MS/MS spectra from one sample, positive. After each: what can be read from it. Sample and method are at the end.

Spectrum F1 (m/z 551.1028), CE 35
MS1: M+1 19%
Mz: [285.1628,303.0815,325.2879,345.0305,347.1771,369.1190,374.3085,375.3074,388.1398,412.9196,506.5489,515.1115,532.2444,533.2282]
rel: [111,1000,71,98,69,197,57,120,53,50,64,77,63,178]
ion: [null,null,null,"C9H13O14+",null,null,null,null,null,null,null,null,null,null]
Which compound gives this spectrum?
Best ion formula, uncertain: C24H23O15+. (p = 0.57). Elutes at 43.2 min.

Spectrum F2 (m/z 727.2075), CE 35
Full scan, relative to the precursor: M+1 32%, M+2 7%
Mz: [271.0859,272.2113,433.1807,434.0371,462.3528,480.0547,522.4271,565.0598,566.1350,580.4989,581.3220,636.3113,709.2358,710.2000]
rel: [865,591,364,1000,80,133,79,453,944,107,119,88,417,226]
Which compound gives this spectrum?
Best ion formula, uncertain: C32H39O19+. This scan alone may not settle the call. Much of the strong signal is not assigned to this ion. Elutes at 43.2 min.

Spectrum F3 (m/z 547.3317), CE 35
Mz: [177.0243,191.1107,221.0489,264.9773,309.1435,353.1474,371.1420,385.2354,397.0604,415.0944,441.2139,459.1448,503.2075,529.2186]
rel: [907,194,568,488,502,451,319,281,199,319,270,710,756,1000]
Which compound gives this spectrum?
Best ion formula, uncertain: C24H51O13+. Another ion of the same compound would help confirm this. Much of the strong signal is not assigned to this ion. The spectrum may be mixed. Elutes at 42.3 min.

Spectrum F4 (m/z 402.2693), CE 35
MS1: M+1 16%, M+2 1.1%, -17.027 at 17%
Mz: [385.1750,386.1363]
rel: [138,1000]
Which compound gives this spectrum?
Composition C17H40NO9+; not identified further. This scan alone may not settle the call. Much of the strong signal is not assigned to this ion. Elutes at 42.8 min.

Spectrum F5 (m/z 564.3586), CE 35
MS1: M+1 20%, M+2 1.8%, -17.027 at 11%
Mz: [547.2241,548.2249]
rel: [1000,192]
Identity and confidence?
Composition C24H54NO13+; not identified further. This scan alone may not settle the call. Much of the strong signal is not assigned to this ion. Elutes at 42.3 min.

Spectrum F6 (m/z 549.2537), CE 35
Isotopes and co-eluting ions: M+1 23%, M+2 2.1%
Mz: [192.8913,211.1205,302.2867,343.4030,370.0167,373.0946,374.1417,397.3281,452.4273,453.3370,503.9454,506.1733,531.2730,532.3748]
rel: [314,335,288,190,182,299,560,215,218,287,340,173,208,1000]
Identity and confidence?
Composition C25H41O13+; not identified further. This scan alone may not settle the call. Much of the strong signal is not assigned to this ion. Elutes at 43.1 min.

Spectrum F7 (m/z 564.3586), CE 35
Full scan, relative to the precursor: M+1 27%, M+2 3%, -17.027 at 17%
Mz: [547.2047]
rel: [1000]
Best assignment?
Composition C24H54NO13+; not identified further. This scan alone may not settle the call. Much of the strong signal is not assigned to this ion. Elutes at 42.2 min.

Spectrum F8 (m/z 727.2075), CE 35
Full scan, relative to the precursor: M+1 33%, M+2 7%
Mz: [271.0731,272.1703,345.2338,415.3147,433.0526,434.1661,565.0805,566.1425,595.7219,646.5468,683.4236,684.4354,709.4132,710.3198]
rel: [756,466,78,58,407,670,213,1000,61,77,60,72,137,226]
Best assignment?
Best ion formula, uncertain: C32H39O19+. This scan alone may not settle the call. Elutes at 43.2 min.

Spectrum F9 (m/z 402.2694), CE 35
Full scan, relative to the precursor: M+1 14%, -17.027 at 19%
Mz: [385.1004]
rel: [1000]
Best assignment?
Composition C17H40NO9+; not identified further. This scan alone may not settle the call. Much of the strong signal is not assigned to this ion. Elutes at 42.7 min.

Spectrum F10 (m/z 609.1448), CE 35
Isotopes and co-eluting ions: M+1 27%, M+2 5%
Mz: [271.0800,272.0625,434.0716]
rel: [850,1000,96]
ion: ["C12H15O7+",null,null]
Which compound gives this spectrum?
Best ion formula, uncertain: C27H29O16+. This scan alone may not settle the call. (p = 0.74). Elutes at 42.7 min.

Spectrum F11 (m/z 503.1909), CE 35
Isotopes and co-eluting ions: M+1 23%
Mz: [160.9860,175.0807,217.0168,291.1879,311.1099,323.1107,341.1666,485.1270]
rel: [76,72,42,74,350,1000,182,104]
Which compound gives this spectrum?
Best ion formula, uncertain: C26H31O10+. This scan alone may not settle the call. Elutes at 43.3 min.

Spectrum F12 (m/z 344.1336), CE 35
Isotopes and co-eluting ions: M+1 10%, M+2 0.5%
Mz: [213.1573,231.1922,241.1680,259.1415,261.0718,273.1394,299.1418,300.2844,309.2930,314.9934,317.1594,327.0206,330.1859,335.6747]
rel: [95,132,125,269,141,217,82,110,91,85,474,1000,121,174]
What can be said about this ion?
Composition C15H22NO8+; not identified further. This scan alone may not settle the call. Much of the strong signal is not assigned to this ion. Elutes at 42.5 min.

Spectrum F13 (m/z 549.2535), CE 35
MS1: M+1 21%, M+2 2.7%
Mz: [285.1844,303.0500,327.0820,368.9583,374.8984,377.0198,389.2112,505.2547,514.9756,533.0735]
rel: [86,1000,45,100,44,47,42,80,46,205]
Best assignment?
Composition C25H41O13+; not identified further. This scan alone may not settle the call. Much of the strong signal is not assigned to this ion. Elutes at 43.2 min.

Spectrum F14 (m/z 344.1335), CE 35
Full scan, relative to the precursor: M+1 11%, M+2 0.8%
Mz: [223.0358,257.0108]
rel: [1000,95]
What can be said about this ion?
Composition C15H22NO8+; not identified further. This scan alone may not settle the call. Much of the strong signal is not assigned to this ion. Elutes at 42.7 min.

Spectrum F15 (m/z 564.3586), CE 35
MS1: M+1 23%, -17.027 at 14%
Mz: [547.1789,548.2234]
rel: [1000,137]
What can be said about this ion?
Composition C24H54NO13+; not identified further. This scan alone may not settle the call. Much of the strong signal is not assigned to this ion. Elutes at 42.3 min.

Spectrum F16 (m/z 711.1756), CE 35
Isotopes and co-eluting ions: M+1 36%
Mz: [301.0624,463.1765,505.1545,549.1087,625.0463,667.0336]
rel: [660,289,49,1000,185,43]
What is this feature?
Candidate ion formulas, none certain: C25H36N4O18P+, score 0.11; C29H36NaO19+, score 0.10. Elutes at 42.4 min.

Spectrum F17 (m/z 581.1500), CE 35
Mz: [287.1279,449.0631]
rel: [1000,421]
ion: ["C17H19O4+",null]
Which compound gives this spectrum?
Best ion formula, uncertain: C26H29O15+. This scan alone may not settle the call. (p = 0.75) The spectrum may be mixed. Elutes at 43.2 min.

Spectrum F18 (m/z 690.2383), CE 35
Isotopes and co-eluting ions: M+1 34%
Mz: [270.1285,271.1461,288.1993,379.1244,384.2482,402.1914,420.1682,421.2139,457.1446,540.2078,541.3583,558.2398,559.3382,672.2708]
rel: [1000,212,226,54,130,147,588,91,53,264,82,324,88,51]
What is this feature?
Composition C33H40NO15+; not identified further. This scan alone may not settle the call. Elutes at 43.1 min.

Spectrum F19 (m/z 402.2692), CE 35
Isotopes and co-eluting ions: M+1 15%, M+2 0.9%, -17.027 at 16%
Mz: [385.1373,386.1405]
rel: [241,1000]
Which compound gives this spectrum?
Composition C17H40NO9+; not identified further. This scan alone may not settle the call. Much of the strong signal is not assigned to this ion. Elutes at 42.8 min.

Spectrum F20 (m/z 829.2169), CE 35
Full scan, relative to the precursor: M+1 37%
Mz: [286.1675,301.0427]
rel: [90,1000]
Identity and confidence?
Best ion formula, uncertain: C39H41O20+. This scan alone may not settle the call. Elutes at 42.8 min.

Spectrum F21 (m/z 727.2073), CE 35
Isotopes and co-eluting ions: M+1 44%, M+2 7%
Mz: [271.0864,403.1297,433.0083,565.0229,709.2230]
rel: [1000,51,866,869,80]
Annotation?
Best ion formula, uncertain: C32H39O19+. This scan alone may not settle the call. Much of the strong signal is not assigned to this ion. Elutes at 42.9 min.

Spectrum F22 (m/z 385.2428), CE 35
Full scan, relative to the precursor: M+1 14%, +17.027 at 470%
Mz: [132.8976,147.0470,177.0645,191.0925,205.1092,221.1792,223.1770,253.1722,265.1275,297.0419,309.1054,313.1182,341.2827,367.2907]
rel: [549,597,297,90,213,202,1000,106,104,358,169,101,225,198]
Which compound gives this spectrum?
Composition C17H37O9+; not identified further. Another ion of the same compound would help confirm this. Much of the strong signal is not assigned to this ion. Elutes at 42.7 min.

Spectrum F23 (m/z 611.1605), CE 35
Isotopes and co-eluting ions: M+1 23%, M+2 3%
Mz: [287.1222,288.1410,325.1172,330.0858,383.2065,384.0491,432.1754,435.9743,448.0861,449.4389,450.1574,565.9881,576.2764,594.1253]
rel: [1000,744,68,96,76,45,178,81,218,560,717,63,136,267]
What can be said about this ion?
Best ion formula, uncertain: C27H31O16+. This scan alone may not settle the call. Much of the strong signal is not assigned to this ion. Elutes at 42.1 min.

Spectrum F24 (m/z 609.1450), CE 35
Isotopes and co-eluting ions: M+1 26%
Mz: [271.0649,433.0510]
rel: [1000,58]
ion: ["C8H15O10+",null]
Annotation?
Best ion formula, uncertain: C27H29O16+. (p = 0.65). Elutes at 42.6 min.
Chance of each structure for C27H28O16 [M+H]+: O=C(O)C1OC(Oc2cc3oc(-c4ccccc4)cc(=O)c3c(O)c2OC2OC(CO)C(O)C(O)C2O)C(O)C(O)C1O 16%; Apigenin 7-glucuronosyl-glucoside, O=C(O)C1OC(OCC2OC(Oc3cc(O)c4c(=O)cc(-c5ccc(O)cc5)oc4c3)C(O)C(O)C2O)C(O)C(O)C1O 6%; O=C(OC1OC(CO)C(O)C(O)C1O)C1OC(Oc2cc(O)c3c(=O)cc(-c4ccc(O)cc4)oc3c2)C(O)C(O)C1O 5%; other 73%

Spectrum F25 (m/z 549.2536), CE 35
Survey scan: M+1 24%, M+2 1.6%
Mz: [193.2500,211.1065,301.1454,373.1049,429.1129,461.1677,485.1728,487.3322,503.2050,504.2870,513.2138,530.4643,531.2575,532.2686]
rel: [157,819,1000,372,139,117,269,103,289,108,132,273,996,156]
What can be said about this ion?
Composition C25H41O13+; not identified further. This scan alone may not settle the call. Much of the strong signal is not assigned to this ion. Elutes at 43.0 min.

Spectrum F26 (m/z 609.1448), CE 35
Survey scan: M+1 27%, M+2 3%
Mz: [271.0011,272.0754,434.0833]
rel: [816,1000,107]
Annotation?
Composition C27H29O16+; not identified further. This scan alone may not settle the call. Elutes at 42.7 min.

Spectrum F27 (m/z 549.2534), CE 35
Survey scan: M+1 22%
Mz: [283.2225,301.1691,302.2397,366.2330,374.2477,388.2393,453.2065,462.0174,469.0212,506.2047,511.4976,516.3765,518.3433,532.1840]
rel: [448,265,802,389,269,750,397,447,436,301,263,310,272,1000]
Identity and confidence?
Composition C25H41O13+; not identified further. This scan alone may not settle the call. Much of the strong signal is not assigned to this ion. Elutes at 43.1 min.

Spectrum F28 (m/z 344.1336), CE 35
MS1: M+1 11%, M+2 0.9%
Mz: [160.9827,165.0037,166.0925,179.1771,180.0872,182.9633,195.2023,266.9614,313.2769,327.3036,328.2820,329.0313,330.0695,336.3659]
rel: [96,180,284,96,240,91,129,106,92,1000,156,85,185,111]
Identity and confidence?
Composition C15H22NO8+; not identified further. This scan alone may not settle the call. Much of the strong signal is not assigned to this ion. Elutes at 42.5 min.

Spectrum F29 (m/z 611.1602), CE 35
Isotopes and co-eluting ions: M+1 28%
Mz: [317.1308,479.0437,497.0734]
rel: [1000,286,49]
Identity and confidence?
Composition C27H31O16+; not identified further. This scan alone may not settle the call. Elutes at 43.3 min.

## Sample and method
Listed for the study as a whole: Petroselinum crispum, blank sample
Instrument: LTQ-FT (Thermo Fisher Scientific)
Sample metadata: tissue: shoot; treatment: greenhouse grown, 34S labeled; cultivar: Paramount; organism: Petroselinum crispum
Title: LC-MS analysis of parsley
